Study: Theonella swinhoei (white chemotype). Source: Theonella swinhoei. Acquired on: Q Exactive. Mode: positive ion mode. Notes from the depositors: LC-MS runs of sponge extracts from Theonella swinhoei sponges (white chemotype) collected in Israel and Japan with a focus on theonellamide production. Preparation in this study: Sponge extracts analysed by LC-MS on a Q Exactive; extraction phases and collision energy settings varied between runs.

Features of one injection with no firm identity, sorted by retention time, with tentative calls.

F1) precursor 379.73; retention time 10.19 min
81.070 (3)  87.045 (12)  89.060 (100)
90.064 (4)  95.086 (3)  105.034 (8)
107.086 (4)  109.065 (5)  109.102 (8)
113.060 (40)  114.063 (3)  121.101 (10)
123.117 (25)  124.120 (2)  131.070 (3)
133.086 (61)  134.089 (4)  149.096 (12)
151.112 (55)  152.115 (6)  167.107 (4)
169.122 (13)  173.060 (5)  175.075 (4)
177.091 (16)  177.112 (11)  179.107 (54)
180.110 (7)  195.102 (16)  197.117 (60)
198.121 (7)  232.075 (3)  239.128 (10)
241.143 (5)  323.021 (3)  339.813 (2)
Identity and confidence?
Small ions: 123.117 C9H15+, 121.101 C9H13+, 113.060 C6H9O2+, 109.102 C8H13+, 109.065 C7H9O+, 89.060 C4H9O2+, 87.045 C4H7O2+.

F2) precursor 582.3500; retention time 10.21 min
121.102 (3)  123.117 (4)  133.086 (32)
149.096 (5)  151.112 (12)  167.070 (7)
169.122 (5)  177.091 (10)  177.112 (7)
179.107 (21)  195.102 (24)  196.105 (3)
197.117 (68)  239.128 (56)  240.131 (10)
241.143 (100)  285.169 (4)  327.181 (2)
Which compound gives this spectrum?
Unknown.

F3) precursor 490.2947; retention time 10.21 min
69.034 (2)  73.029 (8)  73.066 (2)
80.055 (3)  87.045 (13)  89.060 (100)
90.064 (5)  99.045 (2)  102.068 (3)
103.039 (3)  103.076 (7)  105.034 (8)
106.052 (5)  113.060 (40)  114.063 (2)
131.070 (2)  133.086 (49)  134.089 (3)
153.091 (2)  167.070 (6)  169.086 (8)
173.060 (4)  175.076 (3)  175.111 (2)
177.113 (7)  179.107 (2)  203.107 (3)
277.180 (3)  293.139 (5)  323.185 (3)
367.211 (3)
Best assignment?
Small ions: 113.060 C6H9O2+, 103.076 C5H11O2+, 89.060 C4H9O2+, 87.045 C4H7O2+, 73.029 C3H5O2+.

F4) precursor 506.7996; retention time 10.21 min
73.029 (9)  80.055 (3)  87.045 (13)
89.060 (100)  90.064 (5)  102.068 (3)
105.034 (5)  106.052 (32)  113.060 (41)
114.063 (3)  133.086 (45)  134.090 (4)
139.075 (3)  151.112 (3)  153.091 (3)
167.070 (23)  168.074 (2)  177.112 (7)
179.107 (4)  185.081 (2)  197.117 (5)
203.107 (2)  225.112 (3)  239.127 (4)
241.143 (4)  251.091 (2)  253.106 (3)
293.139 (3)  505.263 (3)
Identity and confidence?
Small ions: 113.060 C6H9O2+, 89.060 C4H9O2+, 87.045 C4H7O2+, 73.029 C3H5O2+.

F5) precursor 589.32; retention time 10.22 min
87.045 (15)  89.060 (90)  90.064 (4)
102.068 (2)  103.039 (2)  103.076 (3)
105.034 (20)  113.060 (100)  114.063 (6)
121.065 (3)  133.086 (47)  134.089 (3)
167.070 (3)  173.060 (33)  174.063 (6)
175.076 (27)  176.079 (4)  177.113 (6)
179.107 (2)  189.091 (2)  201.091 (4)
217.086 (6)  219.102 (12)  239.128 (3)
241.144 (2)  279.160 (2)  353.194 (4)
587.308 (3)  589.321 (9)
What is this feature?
Small ions: 113.060 C6H9O2+, 89.060 C4H9O2+, 87.045 C4H7O2+.

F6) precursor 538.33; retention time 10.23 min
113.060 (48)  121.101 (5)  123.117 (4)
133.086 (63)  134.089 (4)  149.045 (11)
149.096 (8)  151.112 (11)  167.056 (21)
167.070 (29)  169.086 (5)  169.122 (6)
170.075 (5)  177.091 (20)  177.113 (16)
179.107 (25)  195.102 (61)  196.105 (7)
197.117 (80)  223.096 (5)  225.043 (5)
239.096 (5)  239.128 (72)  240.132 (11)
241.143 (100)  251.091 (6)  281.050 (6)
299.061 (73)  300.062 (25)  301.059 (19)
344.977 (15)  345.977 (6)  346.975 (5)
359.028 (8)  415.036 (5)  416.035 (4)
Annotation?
Small ions: 121.101 C9H13+, 113.060 C6H9O2+.

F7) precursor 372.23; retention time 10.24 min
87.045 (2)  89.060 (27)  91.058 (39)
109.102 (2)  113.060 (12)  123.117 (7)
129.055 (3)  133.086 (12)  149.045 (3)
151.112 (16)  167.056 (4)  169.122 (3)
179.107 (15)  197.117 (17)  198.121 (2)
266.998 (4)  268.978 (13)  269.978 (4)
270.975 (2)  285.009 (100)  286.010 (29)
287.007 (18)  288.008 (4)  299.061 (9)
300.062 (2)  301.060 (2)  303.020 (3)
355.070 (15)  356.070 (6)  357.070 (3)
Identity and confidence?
Small ions: 123.117 C9H15+, 113.060 C6H9O2+, 89.060 C4H9O2+.

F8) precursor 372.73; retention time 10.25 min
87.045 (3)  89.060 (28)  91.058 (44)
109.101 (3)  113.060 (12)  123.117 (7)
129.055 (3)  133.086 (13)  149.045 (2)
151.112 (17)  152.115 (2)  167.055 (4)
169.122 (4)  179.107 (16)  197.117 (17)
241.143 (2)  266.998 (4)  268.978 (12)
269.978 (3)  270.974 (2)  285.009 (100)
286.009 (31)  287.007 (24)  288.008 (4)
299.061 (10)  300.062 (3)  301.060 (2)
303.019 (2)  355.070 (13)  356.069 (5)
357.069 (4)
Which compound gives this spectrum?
Small ions: 123.117 C9H15+, 113.060 C6H9O2+, 89.060 C4H9O2+.

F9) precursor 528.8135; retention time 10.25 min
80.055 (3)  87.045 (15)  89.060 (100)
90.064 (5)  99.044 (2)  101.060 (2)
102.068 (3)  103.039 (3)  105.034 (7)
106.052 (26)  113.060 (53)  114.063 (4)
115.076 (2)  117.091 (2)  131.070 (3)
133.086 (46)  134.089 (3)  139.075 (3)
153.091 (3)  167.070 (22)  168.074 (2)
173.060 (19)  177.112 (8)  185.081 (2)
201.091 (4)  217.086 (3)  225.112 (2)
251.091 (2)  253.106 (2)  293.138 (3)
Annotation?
Small ions: 113.060 C6H9O2+, 89.060 C4H9O2+, 87.045 C4H7O2+.

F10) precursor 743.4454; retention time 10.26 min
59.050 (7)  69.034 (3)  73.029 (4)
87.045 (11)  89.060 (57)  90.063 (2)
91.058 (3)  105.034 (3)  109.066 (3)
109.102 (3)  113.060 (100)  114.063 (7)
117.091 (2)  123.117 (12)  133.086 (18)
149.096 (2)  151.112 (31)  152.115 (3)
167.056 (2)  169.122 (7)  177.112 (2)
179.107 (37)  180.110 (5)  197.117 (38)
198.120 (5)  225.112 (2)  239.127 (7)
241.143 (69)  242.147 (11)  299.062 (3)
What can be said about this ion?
Small ions: 123.117 C9H15+, 113.060 C6H9O2+, 89.060 C4H9O2+, 87.045 C4H7O2+, 59.050 C3H7O+.

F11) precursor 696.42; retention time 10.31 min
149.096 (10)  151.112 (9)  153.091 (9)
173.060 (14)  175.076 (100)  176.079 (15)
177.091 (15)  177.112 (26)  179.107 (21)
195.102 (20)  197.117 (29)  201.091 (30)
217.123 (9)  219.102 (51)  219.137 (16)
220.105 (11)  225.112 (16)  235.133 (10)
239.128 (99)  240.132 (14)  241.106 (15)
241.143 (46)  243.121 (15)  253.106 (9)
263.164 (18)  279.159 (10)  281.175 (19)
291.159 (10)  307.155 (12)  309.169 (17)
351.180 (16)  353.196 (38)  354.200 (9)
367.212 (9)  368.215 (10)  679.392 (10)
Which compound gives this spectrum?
No confident match or formula.

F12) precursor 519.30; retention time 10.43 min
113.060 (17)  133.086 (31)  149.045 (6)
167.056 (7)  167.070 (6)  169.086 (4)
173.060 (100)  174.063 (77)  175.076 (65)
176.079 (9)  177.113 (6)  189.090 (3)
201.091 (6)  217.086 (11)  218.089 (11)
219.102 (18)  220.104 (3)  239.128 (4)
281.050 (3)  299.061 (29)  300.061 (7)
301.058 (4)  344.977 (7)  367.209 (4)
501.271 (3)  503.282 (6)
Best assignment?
Small ions: 149.045 C5H9O5+, 113.060 C6H9O2+.

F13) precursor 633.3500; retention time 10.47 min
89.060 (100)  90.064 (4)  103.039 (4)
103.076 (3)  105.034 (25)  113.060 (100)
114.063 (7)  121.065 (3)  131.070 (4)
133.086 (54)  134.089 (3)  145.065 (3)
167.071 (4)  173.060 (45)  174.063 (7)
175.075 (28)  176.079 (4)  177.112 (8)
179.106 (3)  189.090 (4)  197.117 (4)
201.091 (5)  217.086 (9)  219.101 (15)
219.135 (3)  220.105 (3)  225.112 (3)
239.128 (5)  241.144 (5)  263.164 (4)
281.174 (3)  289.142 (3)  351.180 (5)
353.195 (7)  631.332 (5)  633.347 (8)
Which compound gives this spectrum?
Small ions: 113.060 C6H9O2+, 89.060 C4H9O2+.

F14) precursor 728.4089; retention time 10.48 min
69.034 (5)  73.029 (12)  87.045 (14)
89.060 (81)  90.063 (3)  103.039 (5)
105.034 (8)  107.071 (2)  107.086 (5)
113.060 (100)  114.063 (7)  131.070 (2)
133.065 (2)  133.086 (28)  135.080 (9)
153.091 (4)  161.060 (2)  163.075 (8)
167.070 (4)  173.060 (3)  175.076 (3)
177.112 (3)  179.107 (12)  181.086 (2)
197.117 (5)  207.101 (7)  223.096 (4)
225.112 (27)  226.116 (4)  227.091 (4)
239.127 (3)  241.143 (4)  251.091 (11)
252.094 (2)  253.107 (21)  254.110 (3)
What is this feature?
Small ions: 113.060 C6H9O2+, 89.060 C4H9O2+, 87.045 C4H7O2+, 73.029 C3H5O2+, 69.034 C4H5O+.

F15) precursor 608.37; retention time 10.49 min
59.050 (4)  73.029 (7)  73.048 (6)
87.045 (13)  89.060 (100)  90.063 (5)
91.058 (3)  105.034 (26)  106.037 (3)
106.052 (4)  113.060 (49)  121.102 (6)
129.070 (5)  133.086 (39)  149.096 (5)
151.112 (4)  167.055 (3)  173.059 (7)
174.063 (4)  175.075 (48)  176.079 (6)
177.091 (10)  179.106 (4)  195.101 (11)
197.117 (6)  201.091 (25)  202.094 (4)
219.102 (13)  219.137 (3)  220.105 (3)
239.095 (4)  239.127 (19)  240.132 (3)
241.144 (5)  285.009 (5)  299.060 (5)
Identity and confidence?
Small ions: 121.102 C9H13+, 113.060 C6H9O2+, 89.060 C4H9O2+, 87.045 C4H7O2+, 73.029 C3H5O2+.

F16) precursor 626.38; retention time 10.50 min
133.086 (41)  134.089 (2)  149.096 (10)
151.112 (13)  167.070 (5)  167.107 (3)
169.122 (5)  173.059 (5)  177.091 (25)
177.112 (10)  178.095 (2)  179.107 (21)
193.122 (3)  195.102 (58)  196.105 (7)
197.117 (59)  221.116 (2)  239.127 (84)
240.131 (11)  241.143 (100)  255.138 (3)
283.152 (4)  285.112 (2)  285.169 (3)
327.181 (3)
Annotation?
No annotation.
